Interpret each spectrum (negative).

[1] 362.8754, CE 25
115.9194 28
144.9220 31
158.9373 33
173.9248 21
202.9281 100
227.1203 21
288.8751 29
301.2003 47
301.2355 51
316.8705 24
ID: Reads as inorganic or metal-containing ion. Observed at 1182 s.

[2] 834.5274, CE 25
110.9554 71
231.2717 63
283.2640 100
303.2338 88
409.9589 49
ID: Ion formula probably C46H77NO10P-. A better scan would help confirm this. Observed at 1183 s.
Annotated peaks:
  283.2640 C18H35O2-

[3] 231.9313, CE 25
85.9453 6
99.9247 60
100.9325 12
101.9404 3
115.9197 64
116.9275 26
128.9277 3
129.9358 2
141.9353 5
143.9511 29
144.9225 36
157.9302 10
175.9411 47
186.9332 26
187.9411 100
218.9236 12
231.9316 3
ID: Reads as inorganic or metal-containing ion. Observed at 1183 s.

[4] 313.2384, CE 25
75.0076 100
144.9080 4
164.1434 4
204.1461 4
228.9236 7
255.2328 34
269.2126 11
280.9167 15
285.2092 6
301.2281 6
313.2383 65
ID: Likely formula C18H34O4 ([M-H]-, ion C18H33O4-). Observed at 1183 s.

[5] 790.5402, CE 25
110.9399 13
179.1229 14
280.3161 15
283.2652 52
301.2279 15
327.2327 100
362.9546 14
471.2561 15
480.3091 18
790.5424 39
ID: Likely formula C45H78NO8P ([M-H]-, ion C45H77NO8P-). Observed at 1183 s.

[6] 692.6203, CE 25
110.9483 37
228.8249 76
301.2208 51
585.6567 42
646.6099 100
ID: Ion formula probably C43H82NO5-. Much of the strong signal is not assigned to this ion. Observed at 1184 s.

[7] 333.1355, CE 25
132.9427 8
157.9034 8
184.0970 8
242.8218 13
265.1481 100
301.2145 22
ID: Likely formula C12H26O4S ([M-H+HCOONa]-, ion C13H26NaO6S-). Another ion of the same compound would help confirm this. Observed at 1184 s.
Annotated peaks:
  265.1481 C12H25O4S- (CHNaO2 lost)

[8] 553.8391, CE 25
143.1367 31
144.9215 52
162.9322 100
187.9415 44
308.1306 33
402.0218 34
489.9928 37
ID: Reads as inorganic or metal-containing ion. A better scan would help confirm this. Observed at 1185 s.

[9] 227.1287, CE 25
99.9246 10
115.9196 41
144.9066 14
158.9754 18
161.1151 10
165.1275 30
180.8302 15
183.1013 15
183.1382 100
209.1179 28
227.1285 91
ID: Tentatively the lipid FA 12:2;O2 (C12H20O4, [M-H]-). The spectrum may be mixed. Observed at 1185 s.
Annotated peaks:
  227.1285 C12H19O4- (precursor)
  209.1179 C12H17O3- (H2O lost)
  183.1382 C11H19O2- (CO2 lost)
  165.1275 C11H17O- (CH2O3 lost)

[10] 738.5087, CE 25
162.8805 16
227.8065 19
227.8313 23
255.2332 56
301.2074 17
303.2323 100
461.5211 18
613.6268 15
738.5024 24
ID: Likely formula C41H74NO8P ([M-H]-, ion C41H73NO8P-). Class: Glycerophospholipids. Observed at 1185 s.
Annotated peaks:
  738.5024 C41H73NO8P- (precursor)
  303.2323 C20H31O2-
  255.2332 C16H31O2-

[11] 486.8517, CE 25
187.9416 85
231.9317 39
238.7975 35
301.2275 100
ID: Reads as inorganic or metal-containing ion. A better scan would help confirm this. Observed at 1185 s.

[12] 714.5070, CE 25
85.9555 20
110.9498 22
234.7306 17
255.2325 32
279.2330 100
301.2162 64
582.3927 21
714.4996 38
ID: Likely formula C39H74NO8P ([M-H]-, ion C39H73NO8P-). Observed at 1185 s.
Annotated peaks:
  714.4996 C39H73NO8P- (precursor)
  582.3927 C32H57NO6P-
  301.2162 C20H29O2-
  279.2330 C18H31O2-
  255.2325 C16H31O2-

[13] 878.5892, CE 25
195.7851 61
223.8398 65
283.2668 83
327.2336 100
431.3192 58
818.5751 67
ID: Ion formula C49H85NO10P-; adduct and structure open. A better scan would help confirm this. Observed at 1185 s.

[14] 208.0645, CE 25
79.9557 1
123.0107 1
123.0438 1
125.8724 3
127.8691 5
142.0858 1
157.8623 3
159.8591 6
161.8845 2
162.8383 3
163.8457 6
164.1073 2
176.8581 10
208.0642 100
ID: Reads as inorganic or metal-containing ion. Observed at 1186 s.

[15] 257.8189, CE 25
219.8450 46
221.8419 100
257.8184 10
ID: Reads as inorganic or metal-containing ion. Observed at 1187 s.

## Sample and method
Source: Mus musculus
Mass spectrometer: Thermo Q Exactive Plus Orbitrap
Treatment: 24 h fasting, no NAC
Method: negative mode, reversed phase C18
Material: liver
Genotype: wild type
Run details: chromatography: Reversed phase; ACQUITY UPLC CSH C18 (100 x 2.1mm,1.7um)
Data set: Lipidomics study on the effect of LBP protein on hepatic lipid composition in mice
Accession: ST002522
